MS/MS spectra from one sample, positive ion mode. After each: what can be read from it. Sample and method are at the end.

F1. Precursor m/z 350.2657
90.977 7
146.855 4
283.090 5
284.258 4 C17H34NO2+ loss of C2H3NaO
304.260 87 C18H35NNaO+ loss of CH2O2
305.269 19
311.127 12
324.916 4
350.267 100 C19H37NNaO3+ precursor
Annotation: Tentative composition C19H37NNaO3+. This scan alone may not settle the call. RT = 6.5 min

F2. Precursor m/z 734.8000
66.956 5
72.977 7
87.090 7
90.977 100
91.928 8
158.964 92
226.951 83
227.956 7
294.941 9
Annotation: Likely salt cluster ion: C8H4O10Cl2F12Na6K+. RT = 6.4 min

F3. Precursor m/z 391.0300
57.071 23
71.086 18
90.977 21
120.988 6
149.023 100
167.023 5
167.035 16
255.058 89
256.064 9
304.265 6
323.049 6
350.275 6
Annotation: Unassigned. RT = 6.4 min

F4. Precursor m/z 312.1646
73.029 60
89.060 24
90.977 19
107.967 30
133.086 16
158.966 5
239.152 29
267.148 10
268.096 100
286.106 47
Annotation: Composition C12H26NO8+; not identified further. This scan alone may not settle the call. Much of the strong signal is not assigned to this ion. RT = 6.4 min

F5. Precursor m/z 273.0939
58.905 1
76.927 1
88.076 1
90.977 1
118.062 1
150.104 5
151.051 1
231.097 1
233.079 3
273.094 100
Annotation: Tentative composition C10H18NaO7+. Another ion of the same compound would help confirm this. RT = 6.4 min

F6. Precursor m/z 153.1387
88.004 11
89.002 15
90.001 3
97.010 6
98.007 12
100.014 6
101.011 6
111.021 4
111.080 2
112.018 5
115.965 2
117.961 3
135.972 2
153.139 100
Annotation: Tentative composition C9H17N2+. Another ion of the same compound would help confirm this. RT = 6.5 min

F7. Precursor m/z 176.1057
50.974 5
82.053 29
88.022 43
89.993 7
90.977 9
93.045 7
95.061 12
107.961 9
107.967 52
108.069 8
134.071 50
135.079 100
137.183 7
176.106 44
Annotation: Tentative composition C11H14NO+. The call may need more than this one scan. RT = 6.5 min

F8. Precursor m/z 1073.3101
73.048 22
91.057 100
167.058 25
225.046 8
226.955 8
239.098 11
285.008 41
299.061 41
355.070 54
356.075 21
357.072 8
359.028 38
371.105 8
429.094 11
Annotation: Likely siloxane background ion. RT = 6.4 min

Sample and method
MS platform: Q Exactive
Preparation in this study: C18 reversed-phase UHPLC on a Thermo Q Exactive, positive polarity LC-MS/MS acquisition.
Run type: standard
Method: C18 RP-UHPLC, positive mode, Q Exactive
Data set: ONR HumanStudy
